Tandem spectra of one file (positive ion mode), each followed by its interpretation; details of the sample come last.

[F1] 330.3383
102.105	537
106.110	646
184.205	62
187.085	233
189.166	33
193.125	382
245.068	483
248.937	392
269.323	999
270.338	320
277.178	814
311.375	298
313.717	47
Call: Composition C20H44NO2+; not identified further. Much of the strong signal is not assigned to this ion. Elutes at 1813 s.

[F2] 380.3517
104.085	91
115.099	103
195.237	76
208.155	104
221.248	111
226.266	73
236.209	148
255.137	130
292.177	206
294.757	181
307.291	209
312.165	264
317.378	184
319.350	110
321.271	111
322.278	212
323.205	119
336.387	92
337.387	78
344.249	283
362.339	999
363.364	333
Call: Best ion formula, uncertain: C22H47NNaO2+. This ion alone may not settle the call. Elutes at 1814 s.

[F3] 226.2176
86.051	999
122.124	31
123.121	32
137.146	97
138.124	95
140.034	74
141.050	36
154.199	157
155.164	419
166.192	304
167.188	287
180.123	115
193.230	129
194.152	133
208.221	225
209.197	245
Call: Best ion formula, uncertain: C14H28NO+. A better scan would help confirm this. Much of the strong signal is not assigned to this ion. Elutes at 1812 s.

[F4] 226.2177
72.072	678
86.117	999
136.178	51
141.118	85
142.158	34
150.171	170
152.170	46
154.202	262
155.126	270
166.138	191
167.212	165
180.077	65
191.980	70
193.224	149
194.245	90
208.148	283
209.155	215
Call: Best ion formula, uncertain: C14H28NO+. A better scan would help confirm this. Much of the strong signal is not assigned to this ion. Elutes at 1821 s.

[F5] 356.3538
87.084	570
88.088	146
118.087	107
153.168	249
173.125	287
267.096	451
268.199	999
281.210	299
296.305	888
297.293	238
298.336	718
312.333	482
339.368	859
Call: Best ion formula, uncertain: C22H46NO2+. Much of the strong signal is not assigned to this ion. Elutes at 1811 s.

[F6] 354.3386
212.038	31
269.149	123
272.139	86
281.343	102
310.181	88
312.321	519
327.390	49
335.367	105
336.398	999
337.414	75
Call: Best ion formula, uncertain: C22H44NO2+. Much of the strong signal is not assigned to this ion. Elutes at 1817 s.

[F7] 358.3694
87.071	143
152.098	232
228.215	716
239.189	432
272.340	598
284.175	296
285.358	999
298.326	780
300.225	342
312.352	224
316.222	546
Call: Best ion formula, uncertain: C22H48NO2+. Elutes at 1811 s.

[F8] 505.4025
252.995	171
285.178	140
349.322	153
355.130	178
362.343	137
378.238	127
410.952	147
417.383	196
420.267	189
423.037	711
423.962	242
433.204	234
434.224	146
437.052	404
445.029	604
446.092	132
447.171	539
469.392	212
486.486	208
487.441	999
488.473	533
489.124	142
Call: Best ion formula, uncertain: C30H53N2O4+. A better scan would help confirm this. Much of the strong signal is not assigned to this ion. Elutes at 1822 s.

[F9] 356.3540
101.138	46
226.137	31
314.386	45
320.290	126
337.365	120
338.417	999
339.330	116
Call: Composition C22H46NO2+; not identified further. A better scan would help confirm this. Much of the strong signal is not assigned to this ion. Elutes at 1820 s.

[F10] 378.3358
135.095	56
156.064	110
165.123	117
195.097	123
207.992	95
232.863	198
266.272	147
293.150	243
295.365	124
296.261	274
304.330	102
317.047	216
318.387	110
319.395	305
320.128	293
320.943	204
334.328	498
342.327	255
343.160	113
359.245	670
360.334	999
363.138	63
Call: Best ion formula, uncertain: C22H45NNaO2+. This ion alone may not settle the call. Much of the strong signal is not assigned to this ion. Elutes at 1825 s.

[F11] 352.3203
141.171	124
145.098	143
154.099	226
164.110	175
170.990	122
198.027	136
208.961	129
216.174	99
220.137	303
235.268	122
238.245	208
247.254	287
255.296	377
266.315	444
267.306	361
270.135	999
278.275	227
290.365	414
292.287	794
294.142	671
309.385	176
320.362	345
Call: Best ion formula, uncertain: C20H43NNaO2+. This ion alone may not settle the call. Much of the strong signal is not assigned to this ion. Elutes at 1819 s.

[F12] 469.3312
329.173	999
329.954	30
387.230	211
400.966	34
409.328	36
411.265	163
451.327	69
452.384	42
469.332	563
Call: Best ion formula, uncertain: C28H46NaO4+. Elutes at 1816 s.

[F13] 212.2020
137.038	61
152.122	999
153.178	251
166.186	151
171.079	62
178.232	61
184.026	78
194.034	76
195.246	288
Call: Best ion formula, uncertain: C13H26NO+. Much of the strong signal is not assigned to this ion. Elutes at 1818 s.

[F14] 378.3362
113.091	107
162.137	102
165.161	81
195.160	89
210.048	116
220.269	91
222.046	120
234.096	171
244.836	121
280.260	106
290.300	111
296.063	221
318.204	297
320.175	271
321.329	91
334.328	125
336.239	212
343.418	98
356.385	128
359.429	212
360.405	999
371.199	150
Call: Best ion formula, uncertain: C22H45NNaO2+. This ion alone may not settle the call. Much of the strong signal is not assigned to this ion. Elutes at 1816 s.

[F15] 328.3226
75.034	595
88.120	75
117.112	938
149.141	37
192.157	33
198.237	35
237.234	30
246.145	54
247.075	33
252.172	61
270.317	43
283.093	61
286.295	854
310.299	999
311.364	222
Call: Best ion formula, uncertain: C20H42NO2+. Much of the strong signal is not assigned to this ion. Elutes at 1820 s.

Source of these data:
Source: Homo sapiens
Acquired on: LTQ Orbitrap Velos
Time: 48 h
Material: cells
Strain: HEK293T
Treatment: viral protein orf7a plasmid
Project: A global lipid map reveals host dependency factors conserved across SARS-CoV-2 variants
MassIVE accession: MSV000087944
